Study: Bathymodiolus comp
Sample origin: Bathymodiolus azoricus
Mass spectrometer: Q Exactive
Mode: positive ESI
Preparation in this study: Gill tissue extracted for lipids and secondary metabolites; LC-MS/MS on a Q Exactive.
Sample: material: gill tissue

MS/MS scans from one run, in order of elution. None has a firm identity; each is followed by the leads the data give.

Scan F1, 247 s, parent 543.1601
mass 59.050, int 31, assignment C3H7O+
mass 86.097, int 55, assignment C5H12N+
mass 101.060, int 44, assignment C5H9O2+
mass 166.086, int 20, assignment C9H12NO2+
mass 207.976, int 18, assignment C9H7BrN+
mass 237.002, int 51, assignment C10H10BrN2+
mass 247.971, int 41, assignment C11H7BrNO+
mass 264.997, int 21, assignment C11H10BrN2O+
mass 278.053, int 52, assignment C14H17BrN+
mass 279.169, int 15
mass 288.039, int 16, assignment C15H15BrN+
mass 305.065, int 35, assignment C15H18BrN2+
mass 333.059, int 100, assignment C16H18BrN2O+
mass 350.086, int 87, assignment C16H21BrN3O+ loss of C10H11NO3
Best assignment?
Tentative composition C26H32BrN4O4+. Estimated probability 0.51.

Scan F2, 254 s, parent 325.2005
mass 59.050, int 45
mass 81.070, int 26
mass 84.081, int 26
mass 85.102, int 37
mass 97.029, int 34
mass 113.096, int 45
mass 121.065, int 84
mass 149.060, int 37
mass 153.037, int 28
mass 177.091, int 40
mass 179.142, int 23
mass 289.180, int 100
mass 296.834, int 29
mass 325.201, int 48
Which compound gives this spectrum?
Precursor loses 2 H2O to 289.180, C6H10O4 to 179.142. Fragments with one fitting formula: 121.065 C8H9O+, 113.096 C7H13O+, 97.029 C5H5O2+, 85.102 C6H13+, 84.081 C5H10N+, 81.070 C6H9+, 59.050 C3H7O+. Often a marker: 84.081 (lysine or pipecolate immonium); isomers are possible.

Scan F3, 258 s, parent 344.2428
mass 67.010, int 20
mass 70.066, int 23, assignment C4H8N+
mass 79.055, int 14, assignment C6H7+
mass 81.071, int 18, assignment C6H9+
mass 84.081, int 17, assignment C5H10N+
mass 86.097, int 18, assignment C5H12N+
mass 109.102, int 14, assignment C8H13+
mass 116.071, int 15, assignment C5H10NO2+
mass 122.072, int 21
mass 129.102, int 18
mass 137.060, int 24, assignment C8H9O2+
mass 282.243, int 100, assignment C17H32NO2+ loss of CH2O3
mass 283.246, int 33
mass 284.258, int 96
Best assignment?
Tentatively N-Myristoyl Aspartic acid, CCCCCCCCCCCCCC(=O)NC(CC(=O)O)C(=O)O or a related isomer (C18H33NO5, [M+H]+). Estimated probability 0.50.
Chance of each structure for C18H33NO5 [M+H]+: N-Myristoyl Aspartic acid, CCCCCCCCCCCCCC(=O)NC(CC(=O)O)C(=O)O (23%) | 2-[carboxymethyl(tetradecanoyl)amino]acetic acid, CCCCCCCCCCCCCC(=O)N(CC(=O)O)CC(=O)O (6%) | not listed (71%)
